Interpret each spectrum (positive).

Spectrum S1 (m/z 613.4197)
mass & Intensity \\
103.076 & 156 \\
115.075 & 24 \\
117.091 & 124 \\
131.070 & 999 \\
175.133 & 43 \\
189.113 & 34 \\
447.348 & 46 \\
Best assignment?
Ion C30H61O12+, likely [M+H]+ of C30H60O12; structure open. Confidence 0.84. tR 270 s.
Peak assignments: 103.076 = C5H11O2+; 117.091 = C6H13O2+; 131.070 = C6H11O3+; 175.133 = C9H19O3+; 447.348 = C28H47O4+
Candidates for C30H60O12 [M+H]+, with the chance of each: CC(O)COC(C)COC(C)COC(C)COC(C)COC(C)COC(C)COC(C)COC(C)COC(C)C(=O)O (in silico): 0.14; CC(O)COC(C)COC(C)COC(C)COC(C)COC(C)COC(C)COC(C)COC(C)COCCC(=O)O: 0.12; none of these: 0.74

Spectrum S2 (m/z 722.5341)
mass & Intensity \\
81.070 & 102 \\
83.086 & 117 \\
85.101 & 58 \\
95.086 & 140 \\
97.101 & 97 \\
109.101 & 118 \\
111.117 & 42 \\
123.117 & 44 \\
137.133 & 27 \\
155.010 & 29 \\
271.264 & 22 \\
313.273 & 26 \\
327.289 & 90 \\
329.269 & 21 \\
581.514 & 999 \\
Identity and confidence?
Best ion formula, uncertain: C38H77NO9P+. Confidence 0.65. tR 287 s.
Peak assignments: 81.070 = C6H9+; 83.086 = C6H11+; 85.101 = C6H13+; 95.086 = C7H11+; 97.101 = C7H13+; 109.101 = C8H13+; 111.117 = C8H15+; 123.117 = C9H15+; 327.289 = C20H39O3+; 581.514 = C36H69O5+

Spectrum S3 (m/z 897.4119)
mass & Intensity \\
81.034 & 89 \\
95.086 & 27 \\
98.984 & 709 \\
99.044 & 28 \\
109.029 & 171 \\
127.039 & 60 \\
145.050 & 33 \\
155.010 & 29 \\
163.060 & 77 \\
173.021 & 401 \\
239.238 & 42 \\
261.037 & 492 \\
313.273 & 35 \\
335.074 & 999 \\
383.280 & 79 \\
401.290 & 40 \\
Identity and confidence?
Best ion formula, uncertain: C37H70O22P+. Confidence 0.61. tR 288 s.
Peak assignments: 81.034 = C5H5O+; 98.984 = H4O4P+; 109.029 = C6H5O2+; 127.039 = C6H7O3+; 163.060 = C6H11O5+; 173.021 = C3H10O6P+; 239.238 = C16H31O+; 261.037 = C6H14O9P+; 335.074 = C9H20O11P+; 383.280 = C22H39O5+; 401.290 = C22H41O6+
Candidates for C37H69O22P [M+H]+, with the chance of each: LPIM2(16:0/0:0), CCCCCCCCCCCCCCCC(=O)OCC(O)COP(=O)(O)OC1C(OC2OC(CO)C(O)C(O)C2O)C(O)C(O)C(O)C1OC1OC(CO)C(O)C(O)C1O: 0.37; none of these: 0.63

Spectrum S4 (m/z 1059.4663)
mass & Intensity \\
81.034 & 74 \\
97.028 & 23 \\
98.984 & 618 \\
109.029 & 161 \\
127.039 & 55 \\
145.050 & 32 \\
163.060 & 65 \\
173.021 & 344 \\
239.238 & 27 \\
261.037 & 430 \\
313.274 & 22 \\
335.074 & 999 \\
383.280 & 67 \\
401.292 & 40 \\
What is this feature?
By mass alone: 127.039 C6H7O3+, 81.034 C5H5O+. tR 284 s.

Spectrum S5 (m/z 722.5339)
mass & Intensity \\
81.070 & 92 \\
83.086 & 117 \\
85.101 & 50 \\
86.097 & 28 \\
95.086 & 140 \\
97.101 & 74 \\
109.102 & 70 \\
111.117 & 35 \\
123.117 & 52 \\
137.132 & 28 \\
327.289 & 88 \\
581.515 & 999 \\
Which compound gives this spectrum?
Best ion formula, uncertain: C38H77NO9P+. Confidence 0.65. tR 256 s.
Peak assignments: 81.070 = C6H9+; 83.086 = C6H11+; 85.101 = C6H13+; 95.086 = C7H11+; 97.101 = C7H13+; 109.102 = C8H13+; 123.117 = C9H15+; 327.289 = C20H39O3+; 581.515 = C36H69O5+

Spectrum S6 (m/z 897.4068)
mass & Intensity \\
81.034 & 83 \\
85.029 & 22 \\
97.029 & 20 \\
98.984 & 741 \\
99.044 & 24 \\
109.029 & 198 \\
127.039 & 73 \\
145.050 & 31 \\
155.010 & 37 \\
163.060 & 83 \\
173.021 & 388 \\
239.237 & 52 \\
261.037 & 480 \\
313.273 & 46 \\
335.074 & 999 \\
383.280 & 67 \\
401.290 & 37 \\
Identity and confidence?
Best ion formula, uncertain: C37H70O22P+. Confidence 0.61. tR 288 s.
Peak assignments: 81.034 = C5H5O+; 98.984 = H4O4P+; 109.029 = C6H5O2+; 127.039 = C6H7O3+; 163.060 = C6H11O5+; 173.021 = C3H10O6P+; 239.237 = C16H31O+; 261.037 = C6H14O9P+; 313.273 = C19H37O3+; 335.074 = C9H20O11P+; 383.280 = C22H39O5+
Candidates for C37H69O22P [M+H]+, with the chance of each: LPIM2(16:0/0:0), CCCCCCCCCCCCCCCC(=O)OCC(O)COP(=O)(O)OC1C(OC2OC(CO)C(O)C(O)C2O)C(O)C(O)C(O)C1OC1OC(CO)C(O)C(O)C1O: 0.37; none of these: 0.63

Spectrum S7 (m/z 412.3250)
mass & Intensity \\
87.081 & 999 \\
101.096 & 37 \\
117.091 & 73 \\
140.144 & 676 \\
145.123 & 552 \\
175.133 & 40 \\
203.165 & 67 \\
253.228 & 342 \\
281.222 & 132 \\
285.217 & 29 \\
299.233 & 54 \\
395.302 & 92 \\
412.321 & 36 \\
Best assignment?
Best ion formula, uncertain: C20H46NO7+. This scan alone may not settle the call. Confidence 0.76. tR 253 s.
Peak assignments: 87.081 = C5H11O+; 117.091 = C6H13O2+; 145.123 = C8H17O2+; 175.133 = C9H19O3+; 203.165 = C11H23O3+; 395.302 = C20H43O7+ (NH3 lost)

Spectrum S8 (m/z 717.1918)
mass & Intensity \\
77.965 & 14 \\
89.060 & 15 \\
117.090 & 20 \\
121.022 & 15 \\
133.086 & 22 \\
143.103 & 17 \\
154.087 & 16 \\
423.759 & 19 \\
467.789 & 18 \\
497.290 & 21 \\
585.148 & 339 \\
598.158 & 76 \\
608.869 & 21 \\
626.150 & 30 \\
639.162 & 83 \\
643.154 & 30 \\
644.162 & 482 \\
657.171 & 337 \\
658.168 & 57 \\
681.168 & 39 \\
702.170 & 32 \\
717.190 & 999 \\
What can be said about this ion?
Neutral losses: C2H4O2 to 657.171, C5H8O4 to 585.148. tR 277 s.

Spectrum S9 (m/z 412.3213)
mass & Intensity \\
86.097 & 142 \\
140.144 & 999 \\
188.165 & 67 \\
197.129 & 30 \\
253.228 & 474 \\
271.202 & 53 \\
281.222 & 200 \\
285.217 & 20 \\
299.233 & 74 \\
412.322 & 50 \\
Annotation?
By mass alone: 140.144 C9H18N+, 86.097 C5H12N+. tR 258 s.

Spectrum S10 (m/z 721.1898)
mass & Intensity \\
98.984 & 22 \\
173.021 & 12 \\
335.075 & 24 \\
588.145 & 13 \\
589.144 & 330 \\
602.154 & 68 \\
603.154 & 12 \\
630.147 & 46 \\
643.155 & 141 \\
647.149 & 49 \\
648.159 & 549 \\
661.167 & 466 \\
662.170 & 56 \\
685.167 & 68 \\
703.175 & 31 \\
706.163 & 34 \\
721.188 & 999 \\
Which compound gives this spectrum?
Neutral losses: 2 H2O to 685.167, C2H4O2 to 661.167. Candidate ion formulas, none certain: C38H34NaO13+ 0.17. tR 270 s.

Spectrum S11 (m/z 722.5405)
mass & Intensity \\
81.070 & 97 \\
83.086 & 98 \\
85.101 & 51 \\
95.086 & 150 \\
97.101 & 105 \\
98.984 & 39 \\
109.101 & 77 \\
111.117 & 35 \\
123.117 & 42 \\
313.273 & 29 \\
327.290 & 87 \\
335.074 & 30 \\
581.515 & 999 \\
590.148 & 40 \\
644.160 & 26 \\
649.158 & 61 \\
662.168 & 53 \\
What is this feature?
By mass alone: 109.101 C8H13+, 97.101 C7H13+, 95.086 C7H11+, 85.101 C6H13+, 83.086 C6H11+, 81.070 C6H9+. Candidate ion formulas, none certain: C38H76NO11+ 0.21. tR 272 s.

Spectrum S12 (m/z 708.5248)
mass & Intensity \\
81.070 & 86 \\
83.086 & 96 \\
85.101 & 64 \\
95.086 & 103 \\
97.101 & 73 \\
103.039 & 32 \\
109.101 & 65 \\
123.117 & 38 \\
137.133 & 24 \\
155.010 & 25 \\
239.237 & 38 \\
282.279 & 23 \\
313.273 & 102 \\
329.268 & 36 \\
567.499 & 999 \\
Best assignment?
Candidate ion formulas, none certain: C37H74NO11+ 0.56. The first would be C37H70O11 as [M+NH4]+. Assuming C37H74NO11+: main product ions: 567.499 C35H67O5+, 313.273 C19H37O3+, 109.101 C8H13+, 97.101 C7H13+, 95.086 C7H11+, 85.101 C6H13+, 83.086 C6H11+, 81.070 C6H9+. tR 270 s.

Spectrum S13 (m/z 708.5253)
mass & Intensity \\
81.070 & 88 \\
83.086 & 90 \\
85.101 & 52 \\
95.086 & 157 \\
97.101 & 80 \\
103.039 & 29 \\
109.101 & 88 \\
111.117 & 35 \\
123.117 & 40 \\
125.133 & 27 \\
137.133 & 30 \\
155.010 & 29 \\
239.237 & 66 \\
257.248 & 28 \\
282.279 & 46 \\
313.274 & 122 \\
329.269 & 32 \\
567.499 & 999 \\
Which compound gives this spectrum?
Candidate ion formulas, none certain: C37H74NO11+ 0.59. The first would be C37H70O11 as [M+NH4]+. Assuming C37H74NO11+: fragments: 567.499 C35H67O5+, 313.274 C19H37O3+, 282.279 C18H36NO+, 239.237 C16H31O+, 123.117 C9H15+, 109.101 C8H13+, 97.101 C7H13+, 95.086 C7H11+, 85.101 C6H13+, 83.086 C6H11+, 81.070 C6H9+. tR 276 s.

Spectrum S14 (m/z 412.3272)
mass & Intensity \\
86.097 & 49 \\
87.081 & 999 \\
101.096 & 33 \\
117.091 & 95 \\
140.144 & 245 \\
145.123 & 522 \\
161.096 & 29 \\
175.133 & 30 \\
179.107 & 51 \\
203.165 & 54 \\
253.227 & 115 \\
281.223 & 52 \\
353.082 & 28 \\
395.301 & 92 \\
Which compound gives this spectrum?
Composition C20H46NO7+; not identified further. This scan alone may not settle the call. Confidence 0.94. tR 254 s.
Peak assignments: 87.081 = C5H11O+; 117.091 = C6H13O2+; 145.123 = C8H17O2+; 179.107 = C11H15O2+; 203.165 = C11H23O3+; 395.301 = C20H43O7+ (NH3 lost)

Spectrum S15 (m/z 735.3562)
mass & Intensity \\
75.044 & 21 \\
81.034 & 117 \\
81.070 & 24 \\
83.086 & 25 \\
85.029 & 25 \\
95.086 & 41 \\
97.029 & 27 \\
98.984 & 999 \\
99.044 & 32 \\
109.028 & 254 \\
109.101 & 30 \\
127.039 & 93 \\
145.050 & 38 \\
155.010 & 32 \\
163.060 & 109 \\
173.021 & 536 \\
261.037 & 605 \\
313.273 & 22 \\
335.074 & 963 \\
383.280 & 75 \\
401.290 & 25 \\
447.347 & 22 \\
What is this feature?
Best ion formula, uncertain: C31H60O17P+. Likely class: Glycerophospholipids. Confidence 0.81. tR 285 s.
Peak assignments: 81.034 = C5H5O+; 95.086 = C7H11+; 98.984 = H4O4P+; 109.028 = C6H5O2+; 127.039 = C6H7O3+; 163.060 = C6H11O5+; 173.021 = C3H10O6P+; 261.037 = C6H14O9P+; 335.074 = C9H20O11P+; 383.280 = C22H39O5+

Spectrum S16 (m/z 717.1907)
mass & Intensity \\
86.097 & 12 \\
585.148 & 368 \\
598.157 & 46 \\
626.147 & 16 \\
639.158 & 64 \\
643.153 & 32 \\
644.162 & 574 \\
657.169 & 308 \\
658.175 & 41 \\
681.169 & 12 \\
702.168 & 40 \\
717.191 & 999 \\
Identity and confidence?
Neutral losses: C2H4O2 to 657.169, C5H8O4 to 585.148. Candidate ion formulas, none certain: C34H34N2NaO14+ 0.16. tR 265 s.

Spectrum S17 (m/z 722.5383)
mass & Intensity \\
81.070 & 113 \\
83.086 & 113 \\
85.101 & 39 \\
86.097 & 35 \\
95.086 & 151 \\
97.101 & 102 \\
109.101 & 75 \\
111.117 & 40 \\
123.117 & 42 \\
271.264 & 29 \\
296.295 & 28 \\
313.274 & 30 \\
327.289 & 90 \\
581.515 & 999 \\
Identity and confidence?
Best ion formula, uncertain: C38H77NO9P+. Confidence 0.65. tR 257 s.
Peak assignments: 81.070 = C6H9+; 83.086 = C6H11+; 95.086 = C7H11+; 97.101 = C7H13+; 109.101 = C8H13+; 123.117 = C9H15+; 327.289 = C20H39O3+; 581.515 = C36H69O5+

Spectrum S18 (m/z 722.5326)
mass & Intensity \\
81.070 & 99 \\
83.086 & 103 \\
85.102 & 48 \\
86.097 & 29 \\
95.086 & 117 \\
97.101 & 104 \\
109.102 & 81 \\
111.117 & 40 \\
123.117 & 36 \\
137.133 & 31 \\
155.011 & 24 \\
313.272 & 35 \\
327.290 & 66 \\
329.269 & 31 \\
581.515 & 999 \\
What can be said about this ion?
Best ion formula, uncertain: C38H77NO9P+. Confidence 0.65. tR 262 s.
Peak assignments: 81.070 = C6H9+; 83.086 = C6H11+; 85.102 = C6H13+; 95.086 = C7H11+; 97.101 = C7H13+; 109.102 = C8H13+; 327.290 = C20H39O3+; 581.515 = C36H69O5+

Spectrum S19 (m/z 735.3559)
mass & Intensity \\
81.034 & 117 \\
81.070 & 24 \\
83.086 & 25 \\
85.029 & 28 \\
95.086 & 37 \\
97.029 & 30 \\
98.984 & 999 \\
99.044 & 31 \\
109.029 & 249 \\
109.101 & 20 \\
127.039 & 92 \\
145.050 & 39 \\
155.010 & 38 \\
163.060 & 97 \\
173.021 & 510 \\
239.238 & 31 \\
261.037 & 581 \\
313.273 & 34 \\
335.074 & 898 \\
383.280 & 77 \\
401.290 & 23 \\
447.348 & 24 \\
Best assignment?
Best ion formula, uncertain: C31H60O17P+. Likely class: Glycerophospholipids. Confidence 0.81. tR 287 s.
Peak assignments: 81.034 = C5H5O+; 98.984 = H4O4P+; 109.029 = C6H5O2+; 127.039 = C6H7O3+; 163.060 = C6H11O5+; 173.021 = C3H10O6P+; 261.037 = C6H14O9P+; 335.074 = C9H20O11P+; 383.280 = C22H39O5+

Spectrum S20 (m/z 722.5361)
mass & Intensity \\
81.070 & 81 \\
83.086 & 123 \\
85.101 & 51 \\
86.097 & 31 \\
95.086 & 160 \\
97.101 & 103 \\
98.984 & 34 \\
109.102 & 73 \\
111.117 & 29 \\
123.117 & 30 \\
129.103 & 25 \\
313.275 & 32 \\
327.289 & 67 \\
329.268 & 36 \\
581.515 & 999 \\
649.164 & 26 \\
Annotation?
Best ion formula, uncertain: C38H77NO9P+. Confidence 0.65. tR 278 s.
Peak assignments: 81.070 = C6H9+; 83.086 = C6H11+; 85.101 = C6H13+; 95.086 = C7H11+; 97.101 = C7H13+; 109.102 = C8H13+; 327.289 = C20H39O3+; 581.515 = C36H69O5+

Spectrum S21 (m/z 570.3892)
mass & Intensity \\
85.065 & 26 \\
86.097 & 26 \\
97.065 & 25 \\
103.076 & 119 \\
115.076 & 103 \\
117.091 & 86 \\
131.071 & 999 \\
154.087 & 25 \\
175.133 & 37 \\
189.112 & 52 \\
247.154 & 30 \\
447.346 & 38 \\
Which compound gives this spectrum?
Candidate ion formulas, none certain: C31H57NO6P+ 0.17. tR 261 s.

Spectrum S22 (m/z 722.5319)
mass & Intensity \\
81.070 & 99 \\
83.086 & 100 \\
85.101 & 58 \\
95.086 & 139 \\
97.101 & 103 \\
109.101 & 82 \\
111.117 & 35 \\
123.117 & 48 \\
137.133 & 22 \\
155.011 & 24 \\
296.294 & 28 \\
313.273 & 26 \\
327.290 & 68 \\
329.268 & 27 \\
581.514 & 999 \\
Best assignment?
Best ion formula, uncertain: C38H77NO9P+. Confidence 0.65. tR 284 s.
Peak assignments: 81.070 = C6H9+; 83.086 = C6H11+; 85.101 = C6H13+; 95.086 = C7H11+; 97.101 = C7H13+; 109.101 = C8H13+; 123.117 = C9H15+; 327.290 = C20H39O3+; 581.514 = C36H69O5+

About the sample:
Organism or sample type: Amycolatopsis
Mass spectrometer: Q-Exactive
Study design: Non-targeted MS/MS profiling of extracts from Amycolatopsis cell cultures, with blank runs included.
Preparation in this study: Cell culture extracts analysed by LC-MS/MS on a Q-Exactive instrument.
Method: Q-Exactive LC-MS/MS
Material: cell culture extract
Data set: Amycolatopsis Extracts
Keywords: Amycolatopsis, LC-MS/MS, extracts
Repository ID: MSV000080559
